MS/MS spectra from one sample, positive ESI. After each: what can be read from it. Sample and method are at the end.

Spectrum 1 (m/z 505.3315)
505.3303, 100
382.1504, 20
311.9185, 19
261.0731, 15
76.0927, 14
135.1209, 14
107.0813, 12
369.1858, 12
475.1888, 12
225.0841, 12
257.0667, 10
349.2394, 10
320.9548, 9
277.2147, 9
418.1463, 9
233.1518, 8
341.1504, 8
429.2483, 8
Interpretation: Best ion formula, uncertain: C24H50NaO9+. This ion alone may not settle the call. tR 4.4 min.

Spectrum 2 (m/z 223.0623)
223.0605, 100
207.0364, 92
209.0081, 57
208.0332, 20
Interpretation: Likely siloxane background ion. Estimated probability 0.95. tR 4.4 min.

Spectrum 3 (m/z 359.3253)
240.2317, 100 <C15H30NO+>
359.3279, 61 <C20H43N2O3+ (precursor)>
241.2374, 14
340.2884, 11
120.1017, 9 <C5H14NO2+>
357.2563, 8
163.0739, 8
170.0756, 7
162.1228, 6
282.1801, 6
319.1782, 6
263.0522, 5
312.0082, 5
334.1395, 4
Interpretation: Best ion formula, uncertain: C20H43N2O3+. This scan alone may not settle the call. Estimated probability 0.80. tR 4.5 min.

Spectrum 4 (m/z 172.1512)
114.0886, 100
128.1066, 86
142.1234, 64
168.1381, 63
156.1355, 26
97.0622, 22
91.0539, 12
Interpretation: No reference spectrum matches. Formula: undetermined. tR 4.6 min.

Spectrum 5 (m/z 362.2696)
240.2332, 100 <C15H30NO+>
262.2126, 16
307.2755, 11
200.0617, 10
355.2615, 9
337.2495, 9
224.1593, 9
238.1515, 9
160.0314, 8
111.1202, 8
341.2494, 8
362.2649, 7 <C22H36NO3+ (precursor)>
270.1692, 7
263.0877, 7
296.1904, 6
319.1622, 6
314.2009, 6
277.1672, 6
Interpretation: Best ion formula, uncertain: C22H36NO3+. This scan alone may not settle the call. Estimated probability 0.85. tR 4.6 min.

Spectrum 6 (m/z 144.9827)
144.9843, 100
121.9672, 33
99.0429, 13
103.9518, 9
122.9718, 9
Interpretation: Best ion formula, uncertain: C5H2N2NaS+. tR 4.7 min.

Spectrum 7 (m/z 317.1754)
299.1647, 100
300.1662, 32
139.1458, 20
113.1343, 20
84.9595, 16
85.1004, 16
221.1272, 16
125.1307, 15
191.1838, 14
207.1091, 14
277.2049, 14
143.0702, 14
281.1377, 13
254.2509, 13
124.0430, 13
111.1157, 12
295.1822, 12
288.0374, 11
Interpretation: Best ion formula, uncertain: C19H25O4+. This scan alone may not settle the call. Some main peaks are unassigned, so the spectrum may be mixed. tR 4.7 min.

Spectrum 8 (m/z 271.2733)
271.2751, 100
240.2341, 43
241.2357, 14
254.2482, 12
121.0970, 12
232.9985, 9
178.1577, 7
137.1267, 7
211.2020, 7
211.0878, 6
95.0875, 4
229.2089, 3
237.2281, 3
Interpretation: Best ion formula, uncertain: C16H35N2O+. tR 4.7 min.

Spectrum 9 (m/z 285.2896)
285.2891, 100 <C17H37N2O+ (precursor)>
240.2319, 42 <C15H30NO+>
241.2337, 8
Interpretation: Likely N-[3-(Dimethylamino)propyl]dodecanamide, CCCCCCCCCCCC(=O)NCCCN(C)C or a close isomer (C17H36N2O, [M+H]+). Class: Fatty Acyls. Estimated probability 0.90. tR 4.7 min.
Structure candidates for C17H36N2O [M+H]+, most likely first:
- 90% N-[3-(Dimethylamino)propyl]dodecanamide, CCCCCCCCCCCC(=O)NCCCN(C)C
- 10% not listed

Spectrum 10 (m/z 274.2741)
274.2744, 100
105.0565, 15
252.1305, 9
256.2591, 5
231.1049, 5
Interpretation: Best ion formula, uncertain: C16H36NO2+. This scan alone may not settle the call. tR 4.7 min.

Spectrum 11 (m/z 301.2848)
301.2842, 100 <C17H37N2O2+ (precursor)>
240.2314, 91 <C15H30NO+>
241.2355, 14
Interpretation: Likely lauramidopropyl dimethylamine oxide, CCCCCCCCCCCC(=O)NCCC[N+](C)(C)[O-] or a close isomer (C17H36N2O2, [M+H]+). Class: Fatty Acyls. Estimated probability 0.76. tR 4.8 min.
Structure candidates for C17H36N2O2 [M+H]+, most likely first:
- 76% lauramidopropyl dimethylamine oxide, CCCCCCCCCCCC(=O)NCCC[N+](C)(C)[O-]
- 24% not listed

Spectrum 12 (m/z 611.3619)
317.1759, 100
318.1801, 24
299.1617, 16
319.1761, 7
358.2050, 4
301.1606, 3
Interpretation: Best ion formula, uncertain: C28H60NaO8S2+. Estimated probability 0.67. tR 4.8 min.

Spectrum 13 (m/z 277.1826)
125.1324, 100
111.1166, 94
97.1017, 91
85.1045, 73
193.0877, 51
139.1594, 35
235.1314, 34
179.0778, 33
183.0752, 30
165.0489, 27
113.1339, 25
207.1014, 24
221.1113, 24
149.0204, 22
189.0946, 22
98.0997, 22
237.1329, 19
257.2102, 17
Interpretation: C14H29O3S+; most likely C14H28O3S as [M+H]+. No structure assigned. Some main peaks are unassigned, so the spectrum may be mixed. tR 4.8 min.

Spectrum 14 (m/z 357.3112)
254.2477, 100 <C16H32NO+>
255.2526, 15
317.1754, 12
357.3079, 6 <C20H41N2O3+ (precursor)>
299.1660, 5
318.1780, 5
329.1705, 4
107.0865, 3
301.2094, 3
261.2237, 2
300.1673, 2
297.1357, 2
Interpretation: C20H41N2O3+; most likely C20H40N2O3 as [M+H]+. No structure assigned. Estimated probability 0.78. tR 4.8 min.
Structure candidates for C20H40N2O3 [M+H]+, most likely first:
- 18% carboxymethyl-dimethyl-[3-(tridecanoylamino)propyl]azanium, CCCCCCCCCCCCC(=O)NCCC[N+](C)(C)CC(=O)[O-]
- 5% CCCCCCCCCCCCCC(=O)NCC[N+](C)(C)CC(=O)[O-] (in silico)
- 77% not listed

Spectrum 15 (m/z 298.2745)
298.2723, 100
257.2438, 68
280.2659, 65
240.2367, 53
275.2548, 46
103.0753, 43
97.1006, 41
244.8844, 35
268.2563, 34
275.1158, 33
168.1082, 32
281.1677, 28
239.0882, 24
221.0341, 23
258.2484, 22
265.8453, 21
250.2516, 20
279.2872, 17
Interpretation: Best ion formula, uncertain: C18H36NO2+. tR 4.9 min.

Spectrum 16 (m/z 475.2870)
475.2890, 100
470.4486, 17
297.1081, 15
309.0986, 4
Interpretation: The ion is C22H44NaO9+. This ion alone may not settle the call. tR 5.0 min.

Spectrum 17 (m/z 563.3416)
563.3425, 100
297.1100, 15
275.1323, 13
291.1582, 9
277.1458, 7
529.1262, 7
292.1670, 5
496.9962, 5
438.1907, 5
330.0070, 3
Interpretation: The ion is C26H52NaO11+. This ion alone may not settle the call. tR 5.0 min.

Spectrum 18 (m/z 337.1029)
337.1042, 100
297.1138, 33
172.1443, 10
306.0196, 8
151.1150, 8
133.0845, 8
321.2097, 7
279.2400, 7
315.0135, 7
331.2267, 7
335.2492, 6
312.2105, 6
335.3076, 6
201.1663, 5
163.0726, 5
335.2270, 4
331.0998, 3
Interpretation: Best ion formula, uncertain: C18H18NaO5+. This ion alone may not settle the call. tR 5.0 min.

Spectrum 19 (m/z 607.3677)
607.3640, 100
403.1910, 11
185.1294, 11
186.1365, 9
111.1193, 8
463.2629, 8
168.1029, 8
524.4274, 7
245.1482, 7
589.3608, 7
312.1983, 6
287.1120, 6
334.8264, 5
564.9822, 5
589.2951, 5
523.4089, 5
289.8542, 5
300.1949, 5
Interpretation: Best ion formula, uncertain: C28H56NaO12+. This ion alone may not settle the call. tR 5.0 min.

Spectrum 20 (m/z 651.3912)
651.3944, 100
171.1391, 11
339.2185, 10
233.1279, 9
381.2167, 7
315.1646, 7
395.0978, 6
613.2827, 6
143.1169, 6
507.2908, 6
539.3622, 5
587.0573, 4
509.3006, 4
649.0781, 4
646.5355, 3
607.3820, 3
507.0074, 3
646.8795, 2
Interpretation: Best ion formula, uncertain: C30H60NaO13+. This ion alone may not settle the call. tR 5.0 min.

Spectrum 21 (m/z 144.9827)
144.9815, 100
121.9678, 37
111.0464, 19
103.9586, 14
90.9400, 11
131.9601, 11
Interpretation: Best ion formula, uncertain: C5H2N2NaS+. tR 5.1 min.

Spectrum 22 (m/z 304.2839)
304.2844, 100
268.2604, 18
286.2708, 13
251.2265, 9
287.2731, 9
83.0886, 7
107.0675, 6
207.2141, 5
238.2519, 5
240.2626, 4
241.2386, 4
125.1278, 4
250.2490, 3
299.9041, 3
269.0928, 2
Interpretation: Best ion formula, uncertain: C17H38NO3+. This scan alone may not settle the call. tR 5.1 min.

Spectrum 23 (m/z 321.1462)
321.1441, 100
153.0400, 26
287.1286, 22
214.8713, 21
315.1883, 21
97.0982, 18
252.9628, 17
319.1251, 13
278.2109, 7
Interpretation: Best ion formula, uncertain: C19H22NaO3+. This ion alone may not settle the call. Some main peaks are unassigned, so the spectrum may be mixed. tR 5.1 min.

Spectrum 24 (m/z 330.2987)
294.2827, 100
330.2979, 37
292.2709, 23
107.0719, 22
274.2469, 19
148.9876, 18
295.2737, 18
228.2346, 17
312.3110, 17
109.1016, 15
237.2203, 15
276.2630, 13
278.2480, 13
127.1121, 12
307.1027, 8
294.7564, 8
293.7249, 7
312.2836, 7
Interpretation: The ion is C19H40NO3+. This scan alone may not settle the call. Some main peaks are unassigned, so the spectrum may be mixed. tR 5.2 min.

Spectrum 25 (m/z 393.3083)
393.3083, 100 <C21H42N2NaO3+ (precursor)>
335.3022, 20 <C19H40N2NaO+>
126.0515, 17 <C4H9NNaO2+>
290.2454, 12
268.2596, 9
336.3102, 8
277.1479, 8
270.2635, 7
178.1185, 6 <C9H17NNaO+>
269.2726, 5
361.2834, 5 <C20H38N2NaO2+>
149.0315, 5
167.0359, 3
Interpretation: Tentatively Myristamidopropyl betaine, CCCCCCCCCCCCCC(=O)NCCC[N+](C)(C)CC(=O)[O-] or a related isomer (C21H42N2O3, [M+Na]+). Class: Carboxylic acids and derivatives. Estimated probability 0.69. tR 5.2 min.
Structure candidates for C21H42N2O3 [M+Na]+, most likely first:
- 69% Myristamidopropyl betaine, CCCCCCCCCCCCCC(=O)NCCC[N+](C)(C)CC(=O)[O-]
- 31% not listed

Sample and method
Sample origin: Homo sapiens
MS platform: maXis
Preparation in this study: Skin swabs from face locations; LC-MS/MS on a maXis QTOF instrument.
Treatment: Colgate facial cleanser
Time: day 14, 0 hours after use
Material: facial skin swab
Data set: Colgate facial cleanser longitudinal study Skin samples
Tags: Facial cleanser, skin, temporal
Repository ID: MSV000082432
